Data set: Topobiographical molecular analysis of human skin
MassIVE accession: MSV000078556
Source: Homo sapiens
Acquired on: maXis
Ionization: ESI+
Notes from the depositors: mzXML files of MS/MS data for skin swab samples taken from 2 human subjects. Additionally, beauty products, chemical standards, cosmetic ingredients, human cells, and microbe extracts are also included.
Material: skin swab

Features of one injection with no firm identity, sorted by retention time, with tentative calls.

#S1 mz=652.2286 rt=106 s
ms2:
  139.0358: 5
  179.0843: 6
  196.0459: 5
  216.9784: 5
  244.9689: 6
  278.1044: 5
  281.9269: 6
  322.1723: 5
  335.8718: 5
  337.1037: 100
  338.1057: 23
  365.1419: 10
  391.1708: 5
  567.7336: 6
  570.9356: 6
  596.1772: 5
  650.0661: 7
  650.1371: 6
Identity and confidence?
Tentative composition C36H36NaO10+. What was isolated is the M+1 isotope of that ion.

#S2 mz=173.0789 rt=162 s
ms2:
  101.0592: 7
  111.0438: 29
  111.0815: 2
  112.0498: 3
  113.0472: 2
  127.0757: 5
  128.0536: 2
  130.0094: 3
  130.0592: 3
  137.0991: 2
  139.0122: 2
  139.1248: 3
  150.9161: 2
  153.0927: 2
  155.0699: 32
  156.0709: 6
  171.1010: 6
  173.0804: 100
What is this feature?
Tentative composition C8H13O4+. A better scan would help confirm this.
Peaks:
  101.0592: C5H9O2+ (loss of C3H4O2)
  111.0438: C6H7O2+ (loss of C2H6O2)
  111.0815: C7H11O+ (loss of CH2O3)
  127.0757: C7H11O2+ (loss of CH2O2)
  155.0699: C8H11O3+ (loss of H2O)
  173.0804: C8H13O4+ precursor
Candidates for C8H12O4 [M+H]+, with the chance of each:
  1,4,9-trioxaspiro[4.6]undecan-8-one, O=C1CCC2(CCO1)OCCO2 10%
  something else 90%

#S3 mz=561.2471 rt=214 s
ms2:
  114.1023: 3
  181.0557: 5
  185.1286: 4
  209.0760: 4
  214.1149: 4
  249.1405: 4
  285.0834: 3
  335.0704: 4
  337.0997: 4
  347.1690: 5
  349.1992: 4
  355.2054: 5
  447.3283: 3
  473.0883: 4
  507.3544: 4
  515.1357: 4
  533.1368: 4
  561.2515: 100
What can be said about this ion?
Tentative composition C24H42NaO13+. This ion alone may not settle the call.

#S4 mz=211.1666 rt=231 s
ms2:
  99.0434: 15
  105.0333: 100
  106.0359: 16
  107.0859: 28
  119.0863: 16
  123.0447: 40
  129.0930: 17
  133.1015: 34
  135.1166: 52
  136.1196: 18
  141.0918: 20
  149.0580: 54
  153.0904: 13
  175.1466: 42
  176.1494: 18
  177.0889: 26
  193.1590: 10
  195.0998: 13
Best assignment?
Tentative composition C13H23O2+. A better scan would help confirm this.

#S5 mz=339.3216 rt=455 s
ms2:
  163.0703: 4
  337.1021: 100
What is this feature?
Tentative composition C22H43O2+. A better scan would help confirm this. Some main peaks are unassigned, so the spectrum may be mixed.

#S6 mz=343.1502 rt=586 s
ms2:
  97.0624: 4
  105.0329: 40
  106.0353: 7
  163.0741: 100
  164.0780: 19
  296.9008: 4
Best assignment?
Tentatively Di(propylene glycol) dibenzoate, CC(COCC(C)OC(=O)c1ccccc1)OC(=O)c1ccccc1 (C20H22O5, [M+H]+). A better scan would help confirm this.
Peaks:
  97.0624: C6H9O+
  105.0329: C7H5O+
  163.0741: C10H11O2+
Candidates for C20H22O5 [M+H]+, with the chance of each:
  Di(propylene glycol) dibenzoate, CC(COCC(C)OC(=O)c1ccccc1)OC(=O)c1ccccc1 51%
  2-(2-benzoyloxypropoxy)propyl benzoate, CC(COC(=O)c1ccccc1)OCC(C)OC(=O)c1ccccc1 9%
  3-(3-benzoyloxypropoxy)propyl benzoate, O=C(OCCCOCCCOC(=O)c1ccccc1)c1ccccc1 8%
  2-(1-benzoyloxypropan-2-yloxy)propyl benzoate, CC(COC(=O)c1ccccc1)OC(C)COC(=O)c1ccccc1 7%
  something else 25%
